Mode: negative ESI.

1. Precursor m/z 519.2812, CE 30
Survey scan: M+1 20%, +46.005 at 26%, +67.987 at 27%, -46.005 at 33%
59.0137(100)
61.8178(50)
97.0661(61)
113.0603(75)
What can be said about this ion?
Ion formula probably C25H43O11-. This ion alone may not settle the call. Retention time: 14.6 min.
Peak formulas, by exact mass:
59.0137 C2H3O2-
97.0661 C6H9O-
113.0603 C6H9O2-

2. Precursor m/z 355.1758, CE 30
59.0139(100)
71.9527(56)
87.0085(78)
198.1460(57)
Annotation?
Ion formula probably C18H27O7-. The spectrum may be mixed. Retention time: 14.6 min.
Peak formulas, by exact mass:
59.0139 C2H3O2-
87.0085 C3H3O3-

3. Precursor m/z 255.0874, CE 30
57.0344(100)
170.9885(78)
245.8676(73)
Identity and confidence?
Ion formula probably C12H15O6-. The spectrum may be mixed. Retention time: 14.6 min.

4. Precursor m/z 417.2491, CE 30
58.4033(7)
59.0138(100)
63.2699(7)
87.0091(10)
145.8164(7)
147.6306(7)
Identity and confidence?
Ion formula probably C21H37O8-. The spectrum may be mixed. Retention time: 14.6 min.
Peak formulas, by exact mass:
59.0138 C2H3O2-
87.0091 C3H3O3-

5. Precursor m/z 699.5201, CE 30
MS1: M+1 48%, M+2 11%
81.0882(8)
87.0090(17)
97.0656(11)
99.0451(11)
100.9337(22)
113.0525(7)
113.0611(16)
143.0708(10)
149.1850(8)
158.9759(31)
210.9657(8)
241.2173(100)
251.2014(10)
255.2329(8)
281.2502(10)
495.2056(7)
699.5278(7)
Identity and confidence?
Ion formula probably C43H71O7-. Retention time: 14.6 min.
Peak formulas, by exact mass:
87.0090 C3H3O3-
97.0656 C6H9O-
99.0451 C5H7O2-
113.0611 C6H9O2-
143.0708 C7H11O3-
241.2173 C15H29O2-
251.2014 C16H27O2-
255.2329 C16H31O2-
699.5278 precursor

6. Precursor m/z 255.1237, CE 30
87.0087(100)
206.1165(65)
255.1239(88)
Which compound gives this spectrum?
Ion formula C13H19O5-; adduct and structure open. A better scan would help confirm this. The spectrum may be mixed. Retention time: 14.6 min.
Ranked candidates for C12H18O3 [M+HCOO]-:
0.23 Jasmonic acid, CCC=CCC1C(=O)CCC1CC(=O)O
0.77 not listed
Peak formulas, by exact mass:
87.0087 C3H3O3- (C10H16O2 lost)
255.1239 precursor

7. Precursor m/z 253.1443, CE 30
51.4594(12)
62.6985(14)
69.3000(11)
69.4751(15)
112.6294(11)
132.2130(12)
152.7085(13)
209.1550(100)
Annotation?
C14H21O4-; most likely C14H22O4 as [M-H]-. No structure assigned. A better scan would help confirm this. The spectrum may be mixed. Retention time: 14.6 min.
Ranked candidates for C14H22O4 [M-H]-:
0.23 C=C1C(=O)OC(CCCCCCCC)C1C(=O)O
0.03 4-methyl-2-octyl-5-oxo-2H-furan-3-carboxylic acid, CCCCCCCCC1OC(=O)C(C)=C1C(=O)O
0.74 not listed
Peak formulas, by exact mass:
209.1550 C13H21O2- (CO2 lost)

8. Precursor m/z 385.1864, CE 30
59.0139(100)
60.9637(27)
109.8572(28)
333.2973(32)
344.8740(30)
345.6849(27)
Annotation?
Ion formula probably C19H29O8-. A better scan would help confirm this. The spectrum may be mixed. Retention time: 14.6 min.

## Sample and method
Species: Caenorhabditis elegans
Instrument: Thermo Orbitrap ID-X Tribrid
Preparation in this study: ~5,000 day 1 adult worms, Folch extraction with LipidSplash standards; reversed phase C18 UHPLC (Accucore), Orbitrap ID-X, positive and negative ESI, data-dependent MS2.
Material: whole worms (day 1 adults)
Method: negative mode lipidomics, C18
Medium: NGM plates with OP50, 51 mM NaCl
Genotype: osm-8(dr170) ptr-23(dr180) double mutant
Time: day 1 adult
Title: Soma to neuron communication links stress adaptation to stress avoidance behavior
